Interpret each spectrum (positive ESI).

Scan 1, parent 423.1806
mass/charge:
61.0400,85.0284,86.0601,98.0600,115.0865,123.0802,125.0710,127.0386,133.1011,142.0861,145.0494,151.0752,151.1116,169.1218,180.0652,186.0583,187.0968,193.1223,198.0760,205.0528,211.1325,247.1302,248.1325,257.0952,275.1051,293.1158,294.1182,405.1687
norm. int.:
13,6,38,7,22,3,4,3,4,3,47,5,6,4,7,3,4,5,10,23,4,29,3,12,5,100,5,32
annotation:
-,C4H5O2+,C4H8NO+,C5H8NO+,C5H11N2O+,-,C6H9N2O+,-,C10H13+,-,C6H9O4+,C9H11O2+,C10H15O+,C10H17O2+,C9H10NO3+,-,-,C12H17O2+,C9H12NO4+,C8H13O4S+,-,-,-,C11H17N2O3S+ (loss of C6H14O5),C11H19N2O4S+ (loss of C6H12O4),C11H21N2O5S+ (loss of C6H10O3),-,C17H29N2O7S+ (loss of H2O)
Assignment: [M+H]+ of C17H30N2O8S; best candidate, uncertain: CC(C)(CO)C(O)C(=O)NCCC(=O)NCCSC(=O)CC(O)CCC(=O)O. Estimated probability 0.66. Retention time: 144 s.
Chance of each structure for C17H30N2O8S [M+H]+: CC(C)(CO)C(O)C(=O)NCCC(=O)NCCSC(=O)CC(O)CCC(=O)O, p=0.66; other, p=0.34

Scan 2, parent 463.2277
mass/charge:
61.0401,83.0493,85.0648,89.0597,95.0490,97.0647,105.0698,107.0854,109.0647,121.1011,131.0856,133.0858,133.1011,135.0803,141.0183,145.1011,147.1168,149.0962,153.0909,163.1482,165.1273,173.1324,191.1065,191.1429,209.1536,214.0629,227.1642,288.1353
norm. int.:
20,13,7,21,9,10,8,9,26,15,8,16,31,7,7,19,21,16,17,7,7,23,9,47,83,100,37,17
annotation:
-,C5H7O+,C5H9O+,C4H9O2+,C6H7O+,C6H9O+,C8H9+,C8H11+,C7H9O+,C9H13+,C10H11+,C6H13O3+,C10H13+,C9H11O+,C6H5O4+,C11H13+,C11H15+,C10H13O+,C9H13O2+,C12H19+,C11H17O+,C13H17+,C12H15O2+,C13H19O+,C13H21O2+,C13H10O3+•,C13H23O3+,C17H20O4+•
Assignment: Tentative composition C20H35N2O10+. This ion alone may not settle the call. Estimated probability 0.60. Retention time: 148 s.

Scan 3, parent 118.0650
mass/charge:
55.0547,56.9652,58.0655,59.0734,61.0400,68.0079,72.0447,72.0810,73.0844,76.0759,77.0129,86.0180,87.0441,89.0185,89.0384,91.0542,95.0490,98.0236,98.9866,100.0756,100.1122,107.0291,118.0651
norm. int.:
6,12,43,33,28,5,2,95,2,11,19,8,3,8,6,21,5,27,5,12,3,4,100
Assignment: Tentative composition C8H8N+. Retention time: 143 s.

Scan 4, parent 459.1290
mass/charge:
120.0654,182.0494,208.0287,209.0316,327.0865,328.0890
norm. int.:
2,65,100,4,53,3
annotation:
-,C6H8N5S+,C7H6N5OS+,-,C11H15N6O4S+ (*n1cnc2c(NC(=O)NC(C(=O)O)C(C)O)nc(SC)nc21),-
Assignment: [M+H]+ of C16H22N6O8S, probably CSc1nc(NC(=O)NC(C(=O)O)C(C)O)c2ncn(C3OC(CO)C(O)C3O)c2n1. Estimated probability 0.74. Retention time: 150 s.
Chance of each structure for C16H22N6O8S [M+H]+: CSc1nc(NC(=O)NC(C(=O)O)C(C)O)c2ncn(C3OC(CO)C(O)C3O)c2n1, p=0.74; other, p=0.26

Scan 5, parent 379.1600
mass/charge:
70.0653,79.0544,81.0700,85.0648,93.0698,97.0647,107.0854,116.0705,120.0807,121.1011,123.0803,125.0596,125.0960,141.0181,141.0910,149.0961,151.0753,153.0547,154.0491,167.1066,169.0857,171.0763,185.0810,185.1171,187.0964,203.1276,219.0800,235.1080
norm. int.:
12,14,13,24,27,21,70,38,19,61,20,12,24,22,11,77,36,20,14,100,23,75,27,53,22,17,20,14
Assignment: Losses from the precursor: C6H8O6 to 203.1276. By mass alone: 171.0763 C7H11N2O3+, 153.0547 C8H9O3+, 149.0961 C10H13O+, 141.0910 C8H13O2+, 125.0960 C8H13O+, 125.0596 C7H9O2+, 123.0803 C8H11O+, 121.1011 C9H13+, 120.0807 C8H10N+, 116.0705 C5H10NO2+, 107.0854 C8H11+, 97.0647 C6H9O+, 93.0698 C7H9+, 85.0648 C5H9O+, 81.0700 C6H9+, 79.0544 C6H7+, 70.0653 C4H8N+. Tentative formulas, best first: C17H23N4O6+ (100% of fragment height). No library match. Retention time: 146 s.

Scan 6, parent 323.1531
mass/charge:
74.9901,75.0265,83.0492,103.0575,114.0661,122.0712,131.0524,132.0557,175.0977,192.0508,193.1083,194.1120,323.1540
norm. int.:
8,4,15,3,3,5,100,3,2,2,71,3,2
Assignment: Tentative formulas, best first: C15H23N4O2S+ (97% of fragment height). The first would be C15H22N4O2S as [M+H]+. If C15H23N4O2S+: fragments: 193.1083 C9H13N4O+, 131.0524 C6H11OS+, 122.0712 C6H8N3+, 83.0492 C5H7O+, 74.9901 C2H3OS+. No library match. Retention time: 137 s.

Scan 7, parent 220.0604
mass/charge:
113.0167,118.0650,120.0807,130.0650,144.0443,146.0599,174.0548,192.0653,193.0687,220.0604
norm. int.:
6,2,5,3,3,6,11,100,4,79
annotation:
-,-,C8H10N+ (loss of C3O4),-,-,C9H8NO+ (loss of C2H2O3),C10H8NO2+ (loss of CH2O2),C10H10NO3+ (loss of CO),-,precursor
Assignment: [M+H]+ of C11H9NO4; best candidate, uncertain: 4-hydroxy-8-methoxyquinoline-2-carboxylic acid, COc1cccc2c(O)cc(C(=O)O)nc12. Likely class: Quinolines and derivatives. Estimated probability 0.55. Retention time: 140 s.
Chance of each structure for C11H9NO4 [M+H]+: 4-hydroxy-8-methoxyquinoline-2-carboxylic acid, COc1cccc2c(O)cc(C(=O)O)nc12, p=0.55; other, p=0.45

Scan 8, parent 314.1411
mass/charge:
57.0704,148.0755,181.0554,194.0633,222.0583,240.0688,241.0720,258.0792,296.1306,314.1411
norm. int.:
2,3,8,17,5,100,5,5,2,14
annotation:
-,-,-,C10H12NOS+ (loss of C5H12O3),-,C11H14NO3S+ (loss of C4H10O),-,C11H16NO4S+ (loss of C4H8),-,precursor
Assignment: C15H24NO4S+; most likely C15H23NO4S as [M+H]+. No structure assigned. Estimated probability 0.89. Retention time: 146 s.

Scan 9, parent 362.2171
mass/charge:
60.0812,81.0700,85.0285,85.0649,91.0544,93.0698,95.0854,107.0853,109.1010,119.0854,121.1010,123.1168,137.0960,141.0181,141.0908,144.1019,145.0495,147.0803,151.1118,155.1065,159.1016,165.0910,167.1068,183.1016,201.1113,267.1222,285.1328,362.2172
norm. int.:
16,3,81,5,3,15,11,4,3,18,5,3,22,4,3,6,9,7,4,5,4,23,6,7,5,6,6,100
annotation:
C3H10N+,-,C4H5O2+,C5H9O+,-,C7H9+,C7H11+,C8H11+,-,C9H11+,C9H13+,C9H15+,C9H13O+,C6H5O4+,C8H13O2+,C7H14NO2+,C6H9O4+,C10H11O+,C10H15O+,C9H15O2+,C8H15O3+,C10H13O2+ (loss of C7H19NO5),C10H15O2+ (loss of C7H17NO5),C10H15O3+ (loss of C7H17NO4),C10H17O4+ (loss of C7H15NO3),C14H19O5+ (loss of C3H13NO2),C14H21O6+ (loss of C3H11NO),precursor
Assignment: Tentatively the lipid CAR 10:1;O3 (C17H31NO7, [M+H]+). Estimated probability 0.52. Retention time: 142 s.

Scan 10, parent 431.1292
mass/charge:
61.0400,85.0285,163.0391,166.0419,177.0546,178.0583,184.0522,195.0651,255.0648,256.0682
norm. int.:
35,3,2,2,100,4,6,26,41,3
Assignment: Tentative formulas, best first: C17H23N2O11+ (97% of fragment height). The first would be C17H22N2O11 as [M+H]+. If C17H23N2O11+: peaks explained: 255.0648 C15H11O4+, 195.0651 C10H11O4+, 177.0546 C10H9O3+. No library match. Retention time: 142 s.

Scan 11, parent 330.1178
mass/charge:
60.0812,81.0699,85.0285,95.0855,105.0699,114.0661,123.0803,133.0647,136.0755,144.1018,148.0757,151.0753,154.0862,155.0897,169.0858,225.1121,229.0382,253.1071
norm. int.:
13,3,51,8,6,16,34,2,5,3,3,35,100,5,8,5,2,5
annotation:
C3H10N+,-,C4H5O2+,C7H11+,C8H9+,-,C8H11O+,-,C8H10NO+ (loss of C6H10O7),-,-,C9H11O2+ (loss of C5H9NO6),C8H12NO2+ (loss of C6H8O6),-,C9H13O3+ (loss of C5H7NO5),C12H17O4+ (loss of C2H3NO4),-,C13H17O5+ (loss of CH3NO3)
Assignment: C14H20NO8+; most likely C14H19NO8 as [M+H]+. No structure assigned. Estimated probability 0.75. Retention time: 139 s.

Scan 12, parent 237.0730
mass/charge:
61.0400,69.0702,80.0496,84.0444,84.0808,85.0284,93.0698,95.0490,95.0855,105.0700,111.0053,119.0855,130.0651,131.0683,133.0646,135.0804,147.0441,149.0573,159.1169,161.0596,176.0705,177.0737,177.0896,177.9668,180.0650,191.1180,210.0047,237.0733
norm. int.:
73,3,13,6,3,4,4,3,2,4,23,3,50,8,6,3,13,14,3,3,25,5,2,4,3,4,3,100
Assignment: Tentative composition C10H14NaO5+. Retention time: 151 s.

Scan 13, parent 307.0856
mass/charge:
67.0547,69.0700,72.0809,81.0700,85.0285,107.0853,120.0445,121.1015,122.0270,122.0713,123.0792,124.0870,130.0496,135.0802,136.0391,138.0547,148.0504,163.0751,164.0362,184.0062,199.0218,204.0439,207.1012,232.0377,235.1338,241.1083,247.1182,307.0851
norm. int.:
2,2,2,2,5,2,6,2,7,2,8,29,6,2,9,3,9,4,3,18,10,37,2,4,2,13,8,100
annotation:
C5H7+,C5H9+,C4H10N+,C6H9+,C4H5O2+,C8H11+,C7H6NO+ (loss of C6H9N3O2S),C9H13+ (loss of C4H2N4O3S),C3H8NO2S+ (loss of C10H7N3O),C6H8N3+ (loss of C7H7NO3S),C6H9N3+•,C6H10N3+ (loss of C7H5NO3S),C5H8NO3+ (loss of C8H7N3S),C9H11O+ (loss of C4H4N4O2S),C7H6NO2+ (loss of C6H9N3OS),C7H8NO2+ (loss of C6H7N3OS),C7H6N3O+ (loss of C6H9NO2S),C10H11O2+ (loss of C3H4N4OS),-,C7H6NO3S+ (loss of C6H9N3),-,C6H10N3O3S+ (loss of C7H5N),-,-,-,C13H13N4O+ (loss of H2O2S),C12H15N4O2+ (loss of COS),precursor
Assignment: [M+H]+ of C13H14N4O3S; best candidate, uncertain: Cc1cc(C)nc(NS(=O)(=O)c2ccc(NC=O)cc2)n1. Estimated probability 0.68. Retention time: 143 s.
Chance of each structure for C13H14N4O3S [M+H]+: Cc1cc(C)nc(NS(=O)(=O)c2ccc(NC=O)cc2)n1, p=0.68; other, p=0.32

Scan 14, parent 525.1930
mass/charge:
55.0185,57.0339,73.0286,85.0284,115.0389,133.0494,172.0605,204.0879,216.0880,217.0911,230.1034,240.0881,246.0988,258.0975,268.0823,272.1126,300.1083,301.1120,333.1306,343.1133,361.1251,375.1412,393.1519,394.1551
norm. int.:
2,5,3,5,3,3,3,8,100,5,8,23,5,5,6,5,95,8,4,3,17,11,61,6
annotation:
-,C3H5O+,-,C4H5O2+,-,-,-,C9H10N5O+,C10H10N5O+,-,C11H12N5O+,C12H10N5O+,C11H12N5O2+,-,-,C12H18NO6+,-,-,-,-,-,-,C16H21N6O6+ (loss of C5H8O4),-
Assignment: [M+H]+ of C21H28N6O10; best candidate, uncertain: COC(=O)NC(C(=O)OC)C(O)Cc1c(C)nc2n(C)c3c(ncn3C3OC(CO)C(O)C3O)c(=O)n12. Estimated probability 0.59. Retention time: 146 s.
Chance of each structure for C21H28N6O10 [M+H]+: COC(=O)NC(C(=O)OC)C(O)Cc1c(C)nc2n(C)c3c(ncn3C3OC(CO)C(O)C3O)c(=O)n12, p=0.59; other, p=0.41

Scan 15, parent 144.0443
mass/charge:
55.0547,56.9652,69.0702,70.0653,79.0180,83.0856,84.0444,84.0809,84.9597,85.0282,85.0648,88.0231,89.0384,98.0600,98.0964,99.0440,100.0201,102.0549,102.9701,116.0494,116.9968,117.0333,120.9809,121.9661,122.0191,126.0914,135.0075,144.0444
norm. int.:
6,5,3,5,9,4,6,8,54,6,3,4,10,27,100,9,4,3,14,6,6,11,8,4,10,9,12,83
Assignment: Tentative composition C9H6NO+. This ion alone may not settle the call. Retention time: 144 s.

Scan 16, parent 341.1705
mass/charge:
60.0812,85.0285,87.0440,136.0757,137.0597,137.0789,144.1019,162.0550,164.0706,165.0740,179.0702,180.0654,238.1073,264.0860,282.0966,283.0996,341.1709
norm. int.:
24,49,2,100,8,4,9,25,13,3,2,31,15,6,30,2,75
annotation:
C3H10N+,C4H5O2+,-,C8H10NO+,C8H9O2+,-,C7H14NO2+ (loss of C9H11NO4),C9H8NO2+ (loss of C7H17NO4),C9H10NO2+ (loss of C7H15NO4),-,-,C9H10NO3+ (loss of C7H15NO3),C12H16NO4+ (loss of C4H9NO2),C13H14NO5+ (loss of C3H11NO),C13H16NO6+ (loss of C3H9N),-,precursor
Assignment: Tentative composition C16H25N2O6+. Estimated probability 0.66. Retention time: 138 s.

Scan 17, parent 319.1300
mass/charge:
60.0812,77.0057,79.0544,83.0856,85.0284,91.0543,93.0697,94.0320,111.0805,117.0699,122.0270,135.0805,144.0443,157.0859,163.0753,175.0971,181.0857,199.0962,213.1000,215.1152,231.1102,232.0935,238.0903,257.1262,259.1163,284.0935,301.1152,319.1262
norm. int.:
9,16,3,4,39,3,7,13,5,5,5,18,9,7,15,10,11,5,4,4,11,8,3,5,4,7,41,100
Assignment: Losses from the precursor: H2O + NH3 to 284.0935. By mass alone: 157.0859 C8H13O3+, 135.0805 C9H11O+, 117.0699 C9H9+, 111.0805 C7H11O+, 93.0697 C7H9+, 91.0543 C7H7+, 85.0284 C4H5O2+, 83.0856 C6H11+, 79.0544 C6H7+, 60.0812 C3H10N+. No confident formula. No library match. Retention time: 144 s.

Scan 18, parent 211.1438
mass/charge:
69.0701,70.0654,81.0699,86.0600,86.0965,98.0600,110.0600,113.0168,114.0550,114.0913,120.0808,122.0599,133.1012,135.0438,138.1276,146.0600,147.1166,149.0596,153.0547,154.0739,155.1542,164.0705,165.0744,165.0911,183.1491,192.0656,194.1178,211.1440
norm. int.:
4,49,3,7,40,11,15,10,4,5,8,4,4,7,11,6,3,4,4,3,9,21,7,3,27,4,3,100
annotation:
C5H9+ (loss of C6H10N2O2),C4H8N+ (loss of C7H11NO2),C6H9+ (loss of C5H10N2O2),C4H8NO+ (loss of C7H11NO),C5H12N+ (loss of C6H7NO2),C5H8NO+ (loss of C6H11NO),C6H8NO+ (loss of C5H11NO),-,C5H8NO2+ (loss of C6H11N),C6H12NO+ (loss of C5H7NO),C8H10N+ (loss of C3H9NO2),C7H8NO+ (loss of C4H11NO),C10H13+ (loss of CH6N2O2),-,C9H16N+ (loss of C2H3NO2),-,-,-,-,-,C9H19N2+ (loss of C2O2),-,-,C10H13O2+ (loss of CH6N2),C10H19N2O+ (loss of CO),-,C11H16NO2+ (loss of NH3),precursor
Assignment: Likely Cyclo(proline-leucine), CC(C)CC1NC(=O)C2CCCN2C1=O or a close isomer (C11H18N2O2, [M+H]+). Estimated probability 0.78. Retention time: 143 s.
Chance of each structure for C11H18N2O2 [M+H]+: Cyclo(proline-leucine), CC(C)CC1NC(=O)C2CCCN2C1=O, p=0.78; other, p=0.22

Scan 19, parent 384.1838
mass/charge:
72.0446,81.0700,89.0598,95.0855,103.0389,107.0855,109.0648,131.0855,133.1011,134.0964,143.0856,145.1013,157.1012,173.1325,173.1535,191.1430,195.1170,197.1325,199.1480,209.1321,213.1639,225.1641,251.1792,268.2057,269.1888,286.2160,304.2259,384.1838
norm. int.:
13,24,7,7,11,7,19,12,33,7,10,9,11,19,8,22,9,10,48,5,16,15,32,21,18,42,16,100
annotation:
C3H6NO+,C6H9+,-,C7H11+,C4H7O3+,C8H11+,C7H9O+,C10H11+,C10H13+,C9H12N+,C11H11+,C11H13+,C12H13+,C13H17+,C10H21O2+,C13H19O+ (loss of C6H11NO4S),C15H15+ (loss of C4H15NO5S),C15H17+ (loss of C4H13NO5S),C15H19+ (loss of C4H11NO5S),C16H17+ (loss of C3H13NO5S),C16H21+ (loss of C3H9NO5S),C17H21+ (loss of C2H9NO5S),-,-,-,C19H28NO+ (loss of H2O4S),C19H30NO2+ (loss of SO3),precursor
Assignment: Tentative composition C19H30NO5S+. Estimated probability 0.67. Retention time: 147 s.
Chance of each structure for C19H29NO5S [M+H]+: CC12CCC3C(C(O)C=C4CC(OS(N)(=O)=O)CCC43C)C1CCC2=O, p=0.26; other, p=0.74

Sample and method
Sample origin: Homo sapiens
Acquired on: Q Exactive
Preparation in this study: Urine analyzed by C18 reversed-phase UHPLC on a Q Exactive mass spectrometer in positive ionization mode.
Sample metadata: material: urine; clinical group: healthy; method: C18 RP-UHPLC positive mode, Q Exactive
Data set: SEED Grants - - Urine
Keywords: GNPS, Urine, SEED Grants, Metabolomics
MassIVE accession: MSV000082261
